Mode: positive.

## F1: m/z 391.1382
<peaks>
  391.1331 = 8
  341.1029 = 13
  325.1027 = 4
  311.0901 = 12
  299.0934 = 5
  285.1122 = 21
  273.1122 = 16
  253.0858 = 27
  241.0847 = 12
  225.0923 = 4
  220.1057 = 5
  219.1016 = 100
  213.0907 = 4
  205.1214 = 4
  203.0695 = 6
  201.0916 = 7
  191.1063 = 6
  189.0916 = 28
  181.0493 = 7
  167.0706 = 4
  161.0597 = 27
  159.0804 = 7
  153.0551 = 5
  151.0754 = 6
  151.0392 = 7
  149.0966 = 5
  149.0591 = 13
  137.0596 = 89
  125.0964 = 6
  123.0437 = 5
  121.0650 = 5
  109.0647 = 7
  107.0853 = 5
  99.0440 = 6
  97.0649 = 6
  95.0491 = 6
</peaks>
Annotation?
Likely formula C20H22O8 ([M+H]+, ion C20H23O8+). Observed at 3.1 min.
Fragment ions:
- 285.1122 C17H17O4+
- 273.1122 C16H17O4+
- 253.0858 C16H13O3+
- 219.1016 C13H15O3+
- 213.0907 C14H13O2+
- 205.1214 C13H17O2+
- 203.0695 C12H11O3+
- 201.0916 C13H13O2+
- 191.1063 C12H15O2+
- 189.0916 C12H13O2+
- 181.0493 C9H9O4+
- 167.0706 C9H11O3+
- 161.0597 C10H9O2+
- 159.0804 C11H11O+
- 153.0551 C8H9O3+
- 151.0754 C9H11O2+
- 151.0392 C8H7O3+
- 149.0966 C10H13O+
- 149.0591 C9H9O2+
- 137.0596 C8H9O2+
- 123.0437 C7H7O2+
- 121.0650 C8H9O+
- 109.0647 C7H9O+
- 107.0853 C8H11+
- 99.0440 C5H7O2+
- 97.0649 C6H9O+
- 95.0491 C6H7O+

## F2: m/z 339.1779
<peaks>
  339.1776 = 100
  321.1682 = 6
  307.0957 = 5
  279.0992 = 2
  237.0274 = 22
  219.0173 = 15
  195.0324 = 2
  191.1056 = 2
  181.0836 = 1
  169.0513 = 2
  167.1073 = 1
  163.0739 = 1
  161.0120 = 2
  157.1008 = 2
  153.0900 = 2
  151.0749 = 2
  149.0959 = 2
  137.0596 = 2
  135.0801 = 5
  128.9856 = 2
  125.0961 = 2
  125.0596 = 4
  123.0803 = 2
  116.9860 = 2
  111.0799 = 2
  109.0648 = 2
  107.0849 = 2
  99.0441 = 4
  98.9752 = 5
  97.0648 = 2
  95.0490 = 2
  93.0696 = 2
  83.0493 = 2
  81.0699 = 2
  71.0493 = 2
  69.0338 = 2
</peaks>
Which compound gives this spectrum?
Tentative composition C16H28NaO6+. A better scan would help confirm this. Observed at 3.1 min.

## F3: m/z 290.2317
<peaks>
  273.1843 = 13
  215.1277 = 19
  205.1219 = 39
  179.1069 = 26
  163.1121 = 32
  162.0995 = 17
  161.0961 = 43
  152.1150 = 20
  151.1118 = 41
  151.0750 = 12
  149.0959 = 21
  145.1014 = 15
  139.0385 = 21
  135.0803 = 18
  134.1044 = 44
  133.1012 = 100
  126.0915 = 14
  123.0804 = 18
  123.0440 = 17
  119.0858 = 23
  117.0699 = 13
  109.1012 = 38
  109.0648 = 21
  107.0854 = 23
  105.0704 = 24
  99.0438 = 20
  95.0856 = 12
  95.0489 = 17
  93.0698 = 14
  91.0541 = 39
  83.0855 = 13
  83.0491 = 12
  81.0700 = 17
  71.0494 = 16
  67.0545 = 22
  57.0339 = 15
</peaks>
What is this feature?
By mass alone: 83.0855 C6H11+, 83.0491 C5H7O+, 81.0700 C6H9+, 71.0494 C4H7O+, 67.0545 C5H7+, 57.0339 C3H5O+. Formula: undetermined. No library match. Observed at 3.1 min.

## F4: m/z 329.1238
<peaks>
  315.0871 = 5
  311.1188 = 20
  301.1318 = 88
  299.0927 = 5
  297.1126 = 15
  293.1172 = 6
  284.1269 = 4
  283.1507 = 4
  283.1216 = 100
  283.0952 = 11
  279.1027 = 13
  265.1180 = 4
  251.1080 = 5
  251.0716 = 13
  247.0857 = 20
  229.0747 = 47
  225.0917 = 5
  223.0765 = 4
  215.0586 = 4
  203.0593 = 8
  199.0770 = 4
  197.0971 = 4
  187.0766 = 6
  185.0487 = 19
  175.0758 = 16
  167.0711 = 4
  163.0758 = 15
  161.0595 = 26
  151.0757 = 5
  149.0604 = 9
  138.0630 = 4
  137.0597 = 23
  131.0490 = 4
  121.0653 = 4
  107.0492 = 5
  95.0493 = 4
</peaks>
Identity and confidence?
Likely metal adduct ion. Observed at 3.1 min.

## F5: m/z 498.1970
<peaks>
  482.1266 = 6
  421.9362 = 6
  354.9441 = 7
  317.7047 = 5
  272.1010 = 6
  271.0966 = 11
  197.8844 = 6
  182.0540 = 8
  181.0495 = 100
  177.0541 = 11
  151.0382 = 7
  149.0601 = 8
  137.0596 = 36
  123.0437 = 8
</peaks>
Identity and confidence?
By mass alone: 137.0596 C8H9O2+, 123.0437 C7H7O2+. Formula: undetermined. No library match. Observed at 3.1 min.

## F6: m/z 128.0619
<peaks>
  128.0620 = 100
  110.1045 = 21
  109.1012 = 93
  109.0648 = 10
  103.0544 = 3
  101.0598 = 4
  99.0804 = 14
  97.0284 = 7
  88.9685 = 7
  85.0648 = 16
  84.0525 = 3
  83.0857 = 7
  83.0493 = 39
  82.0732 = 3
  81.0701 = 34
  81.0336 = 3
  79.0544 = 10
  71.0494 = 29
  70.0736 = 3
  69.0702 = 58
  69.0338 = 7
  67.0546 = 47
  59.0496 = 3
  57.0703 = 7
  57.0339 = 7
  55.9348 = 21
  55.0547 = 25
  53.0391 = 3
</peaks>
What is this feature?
By mass alone: 67.0546 C5H7+. Formula: undetermined. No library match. Observed at 3.1 min.

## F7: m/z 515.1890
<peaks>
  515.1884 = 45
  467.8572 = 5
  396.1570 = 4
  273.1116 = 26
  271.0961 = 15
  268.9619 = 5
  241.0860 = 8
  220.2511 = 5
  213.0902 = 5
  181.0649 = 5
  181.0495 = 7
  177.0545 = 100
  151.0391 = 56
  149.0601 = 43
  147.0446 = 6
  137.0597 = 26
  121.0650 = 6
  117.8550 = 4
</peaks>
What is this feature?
Likely formula C27H30O10 ([M+H]+, ion C27H31O10+). Observed at 3.1 min.
Fragment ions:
- 515.1884 precursor
- 273.1116 C16H17O4+
- 271.0961 C16H15O4+
- 241.0860 C15H13O3+
- 213.0902 C14H13O2+
- 181.0649 C13H9O+
- 181.0495 C9H9O4+
- 177.0545 C10H9O3+
- 151.0391 C8H7O3+
- 149.0601 C9H9O2+
- 147.0446 C9H7O2+
- 137.0597 C8H9O2+
- 121.0650 C8H9O+
Ranked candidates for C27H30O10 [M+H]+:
- COc1cc(C(CO)C(=O)c2ccc(OC(CO)C(O)c3ccc(O)c(OC)c3)c(OC)c2)ccc1O (0.34)
- not listed (0.66)

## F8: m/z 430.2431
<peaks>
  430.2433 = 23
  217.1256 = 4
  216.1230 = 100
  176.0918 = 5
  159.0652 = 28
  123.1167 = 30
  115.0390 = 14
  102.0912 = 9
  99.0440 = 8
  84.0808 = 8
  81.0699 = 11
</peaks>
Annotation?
Likely COC(=O)CCC(=O)OCCN1C(C)(C)CC(OC(=O)CCC(=O)OC)CC1(C)C (C21H35NO8, [M+H]+). Class: Carboxylic acids and derivatives. Observed at 3.1 min.
Fragment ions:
- 430.2433 precursor
- 216.1230 C10H18NO4+
- 176.0918 C7H14NO4+
- 159.0652 C7H11O4+ (piece *CCOC(=O)CCC(=O)OC)
- 123.1167 C9H15+
- 115.0390 C5H7O3+ (piece *C(=O)CCC(=O)OC)
- 102.0912 C5H12NO+
- 99.0440 C5H7O2+
- 84.0808 C5H10N+ tetrahydropyridinium (piperidine type)
- 81.0699 C6H9+
Ranked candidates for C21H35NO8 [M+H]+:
- COC(=O)CCC(=O)OCCN1C(C)(C)CC(OC(=O)CCC(=O)OC)CC1(C)C (0.78)
- not listed (0.22)

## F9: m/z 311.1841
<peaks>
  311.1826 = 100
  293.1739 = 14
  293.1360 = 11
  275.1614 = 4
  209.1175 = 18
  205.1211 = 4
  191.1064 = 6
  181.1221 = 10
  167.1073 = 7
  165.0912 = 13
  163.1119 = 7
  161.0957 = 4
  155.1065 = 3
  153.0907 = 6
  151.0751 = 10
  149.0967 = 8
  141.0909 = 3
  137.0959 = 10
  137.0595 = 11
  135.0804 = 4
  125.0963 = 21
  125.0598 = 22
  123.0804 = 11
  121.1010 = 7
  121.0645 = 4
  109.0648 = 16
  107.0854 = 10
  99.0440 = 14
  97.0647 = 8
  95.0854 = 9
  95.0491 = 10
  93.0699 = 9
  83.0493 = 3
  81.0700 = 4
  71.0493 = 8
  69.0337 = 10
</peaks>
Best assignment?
Losses from the precursor: H2O to 293.1739. Formula candidates: C17H27O5+ (score 0.83, explains 95%). If C17H27O5+: peaks explained: 293.1739 C17H25O4+, 209.1175 C12H17O3+, 191.1064 C12H15O2+, 181.1221 C11H17O2+, 167.1073 C10H15O2+, 165.0912 C10H13O2+, 163.1119 C11H15O+, 161.0957 C11H13O+, 155.1065 C9H15O2+, 153.0907 C9H13O2+, 151.0751 C9H11O2+, 149.0967 C10H13O+, 141.0909 C8H13O2+, 137.0959 C9H13O+, 137.0595 C8H9O2+, 125.0598 C7H9O2+, 121.0645 C8H9O+, 109.0648 C7H9O+, 107.0854 C8H11+, 99.0440 C5H7O2+, 97.0647 C6H9O+, 95.0854 C7H11+, 95.0491 C6H7O+, 93.0699 C7H9+, 83.0493 C5H7O+, 81.0700 C6H9+, 71.0493 C4H7O+, 69.0337 C4H5O+. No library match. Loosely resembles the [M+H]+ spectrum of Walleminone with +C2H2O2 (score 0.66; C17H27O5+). Observed at 3.1 min.

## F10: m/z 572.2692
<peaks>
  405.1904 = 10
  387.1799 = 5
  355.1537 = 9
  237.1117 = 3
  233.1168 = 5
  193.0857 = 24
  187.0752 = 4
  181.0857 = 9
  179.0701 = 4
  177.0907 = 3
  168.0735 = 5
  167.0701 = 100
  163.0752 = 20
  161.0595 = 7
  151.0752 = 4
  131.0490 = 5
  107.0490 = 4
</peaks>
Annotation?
[M+NH4]+ of C27H38O12; a weak lead is Ssioriside, COc1cc(CC(CO)C(COC2OCC(O)C(O)C2O)Cc2cc(OC)c(O)c(OC)c2)cc(OC)c1O or something close to it. Class: Lignan glycosides. Observed at 3.1 min.
Fragment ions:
- 405.1904 C22H29O7+
- 233.1168 C14H17O3+
- 193.0857 C11H13O3+
- 181.0857 C10H13O3+
- 179.0701 C10H11O3+
- 167.0701 C9H11O3+
- 163.0752 C10H11O2+
- 161.0595 C10H9O2+
- 131.0490 C9H7O+
Ranked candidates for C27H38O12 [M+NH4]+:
- Ssioriside, COc1cc(CC(CO)C(COC2OCC(O)C(O)C2O)Cc2cc(OC)c(O)c(OC)c2)cc(OC)c1O (0.69)
- not listed (0.31)

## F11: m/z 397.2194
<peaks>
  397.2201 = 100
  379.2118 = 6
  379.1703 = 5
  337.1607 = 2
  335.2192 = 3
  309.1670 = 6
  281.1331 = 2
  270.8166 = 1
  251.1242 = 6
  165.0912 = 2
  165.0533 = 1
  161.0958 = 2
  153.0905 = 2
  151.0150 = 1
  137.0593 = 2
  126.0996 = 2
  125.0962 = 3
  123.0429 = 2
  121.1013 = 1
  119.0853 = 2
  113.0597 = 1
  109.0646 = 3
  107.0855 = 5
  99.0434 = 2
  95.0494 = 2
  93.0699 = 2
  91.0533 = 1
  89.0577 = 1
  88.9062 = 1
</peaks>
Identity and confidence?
Tentative composition C19H34NaO7+. A better scan would help confirm this. Observed at 3.1 min.
Fragment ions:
- 397.2201 precursor
- 335.2192 C18H32NaO4+
- 309.1670 C15H26NaO5+
- 165.0912 C10H13O2+
- 161.0958 C11H13O+
- 153.0905 C9H13O2+
- 137.0593 C8H9O2+
- 119.0853 C9H11+
- 113.0597 C6H9O2+
- 109.0646 C7H9O+
- 107.0855 C8H11+
- 99.0434 C5H7O2+
- 95.0494 C6H7O+
- 93.0699 C7H9+
- 91.0533 C7H7+

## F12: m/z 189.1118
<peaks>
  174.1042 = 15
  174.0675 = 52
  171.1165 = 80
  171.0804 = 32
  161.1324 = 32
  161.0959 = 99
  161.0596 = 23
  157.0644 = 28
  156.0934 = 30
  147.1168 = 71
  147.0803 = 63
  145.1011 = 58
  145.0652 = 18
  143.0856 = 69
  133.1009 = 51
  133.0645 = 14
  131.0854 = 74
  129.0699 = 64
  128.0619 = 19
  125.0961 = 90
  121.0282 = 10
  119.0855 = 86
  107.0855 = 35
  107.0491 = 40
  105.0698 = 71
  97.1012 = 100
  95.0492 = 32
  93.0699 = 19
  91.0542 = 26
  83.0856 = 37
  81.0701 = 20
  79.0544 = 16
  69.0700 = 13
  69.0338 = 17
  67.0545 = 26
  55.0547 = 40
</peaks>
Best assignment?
Tentative composition C9H17O4+. May be an in-source fragment. Observed at 3.1 min.

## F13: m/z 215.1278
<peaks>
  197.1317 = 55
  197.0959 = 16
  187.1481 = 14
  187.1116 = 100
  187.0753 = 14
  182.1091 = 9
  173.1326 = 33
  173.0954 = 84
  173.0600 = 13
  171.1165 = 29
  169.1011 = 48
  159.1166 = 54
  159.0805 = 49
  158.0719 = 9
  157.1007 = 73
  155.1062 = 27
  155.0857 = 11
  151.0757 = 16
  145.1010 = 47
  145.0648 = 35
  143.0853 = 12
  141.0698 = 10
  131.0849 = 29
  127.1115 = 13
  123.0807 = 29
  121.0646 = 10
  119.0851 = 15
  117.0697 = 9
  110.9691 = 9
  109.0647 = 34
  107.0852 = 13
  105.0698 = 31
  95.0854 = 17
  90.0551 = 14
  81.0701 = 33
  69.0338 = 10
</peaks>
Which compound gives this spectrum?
Tentative composition C11H19O4+. A better scan would help confirm this. Observed at 3.2 min.

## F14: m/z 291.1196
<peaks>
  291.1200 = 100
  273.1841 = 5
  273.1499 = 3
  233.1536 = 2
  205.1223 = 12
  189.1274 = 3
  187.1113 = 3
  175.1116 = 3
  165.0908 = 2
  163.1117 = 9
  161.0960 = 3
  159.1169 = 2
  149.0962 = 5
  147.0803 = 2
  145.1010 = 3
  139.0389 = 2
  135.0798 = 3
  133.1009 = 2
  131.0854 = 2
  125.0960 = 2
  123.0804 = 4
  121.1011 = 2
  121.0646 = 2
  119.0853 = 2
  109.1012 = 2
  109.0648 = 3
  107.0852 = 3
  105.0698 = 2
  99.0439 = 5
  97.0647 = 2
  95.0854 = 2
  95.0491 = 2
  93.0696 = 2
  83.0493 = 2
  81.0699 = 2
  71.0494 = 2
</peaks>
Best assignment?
Likely formula C14H20O5 ([M+Na]+, ion C14H20NaO5+). Observed at 3.2 min.
Fragment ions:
- 291.1200 precursor
- 205.1223 C13H17O2+
- 189.1274 C13H17O+
- 187.1113 C13H15O+
- 175.1116 C12H15O+
- 165.0908 C10H13O2+
- 163.1117 C11H15O+
- 161.0960 C11H13O+
- 159.1169 C12H15+
- 149.0962 C10H13O+
- 147.0803 C10H11O+
- 145.1010 C11H13+
- 139.0389 C7H7O3+
- 131.0854 C10H11+
- 121.0646 C8H9O+
- 119.0853 C9H11+
- 109.1012 C8H13+
- 109.0648 C7H9O+
- 107.0852 C8H11+
- 105.0698 C8H9+
- 99.0439 C5H7O2+
- 97.0647 C6H9O+
- 95.0854 C7H11+
- 95.0491 C6H7O+
- 93.0696 C7H9+
- 83.0493 C5H7O+
- 81.0699 C6H9+
- 71.0494 C4H7O+

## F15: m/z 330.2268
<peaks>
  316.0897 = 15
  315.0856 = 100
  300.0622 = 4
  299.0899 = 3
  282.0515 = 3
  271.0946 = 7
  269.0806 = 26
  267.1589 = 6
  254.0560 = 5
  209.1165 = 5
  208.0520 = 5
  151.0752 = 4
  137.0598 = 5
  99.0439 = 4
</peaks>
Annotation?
Tentative composition C17H32NO5+. A better scan would help confirm this. Some main peaks are unassigned, so the spectrum may be mixed. Observed at 3.2 min.

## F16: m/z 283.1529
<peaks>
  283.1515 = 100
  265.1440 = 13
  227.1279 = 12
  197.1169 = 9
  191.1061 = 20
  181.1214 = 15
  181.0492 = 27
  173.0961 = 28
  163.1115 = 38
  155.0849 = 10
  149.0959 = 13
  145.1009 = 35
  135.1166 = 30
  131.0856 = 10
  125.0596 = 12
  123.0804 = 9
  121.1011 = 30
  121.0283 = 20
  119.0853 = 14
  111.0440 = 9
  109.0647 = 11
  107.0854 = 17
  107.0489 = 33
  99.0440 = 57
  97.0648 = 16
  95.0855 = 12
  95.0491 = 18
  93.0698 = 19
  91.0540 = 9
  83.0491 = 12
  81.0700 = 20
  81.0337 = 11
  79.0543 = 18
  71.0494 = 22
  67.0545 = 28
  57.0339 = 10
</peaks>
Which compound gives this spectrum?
Formula candidates: C15H23O5+ (score 0.88, explains 96%). If C15H23O5+: fragments: 265.1440 C15H21O4+, 227.1279 C12H19O4+, 197.1169 C11H17O3+, 191.1061 C12H15O2+, 181.1214 C11H17O2+, 181.0492 C9H9O4+, 173.0961 C12H13O+, 163.1115 C11H15O+, 155.0849 C12H11+, 149.0959 C10H13O+, 145.1009 C11H13+, 135.1166 C10H15+, 131.0856 C10H11+, 125.0596 C7H9O2+, 121.0283 C7H5O2+, 119.0853 C9H11+, 111.0440 C6H7O2+, 109.0647 C7H9O+, 107.0854 C8H11+, 107.0489 C7H7O+, 99.0440 C5H7O2+, 97.0648 C6H9O+, 95.0855 C7H11+, 95.0491 C6H7O+, 93.0698 C7H9+, 91.0540 C7H7+, 83.0491 C5H7O+, 81.0700 C6H9+, 81.0337 C5H5O+, 79.0543 C6H7+, 71.0494 C4H7O+, 67.0545 C5H7+, 57.0339 C3H5O+. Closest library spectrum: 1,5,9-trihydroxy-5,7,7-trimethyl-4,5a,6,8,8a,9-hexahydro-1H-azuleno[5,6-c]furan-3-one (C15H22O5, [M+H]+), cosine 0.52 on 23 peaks; too weak to name it. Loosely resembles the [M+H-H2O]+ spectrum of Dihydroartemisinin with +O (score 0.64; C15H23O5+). Observed at 3.2 min.

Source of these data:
Organism: Homo sapiens
Mass spectrometer: Q Exactive
Preparation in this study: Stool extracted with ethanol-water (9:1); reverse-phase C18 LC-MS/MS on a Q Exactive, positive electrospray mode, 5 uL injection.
Treatment: sleep restriction/sleep loss
Time: visit 1
Extract: ethanol-water (9:1)
Material: stool
Method: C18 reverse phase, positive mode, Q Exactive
Project: ONR Primary - Stool
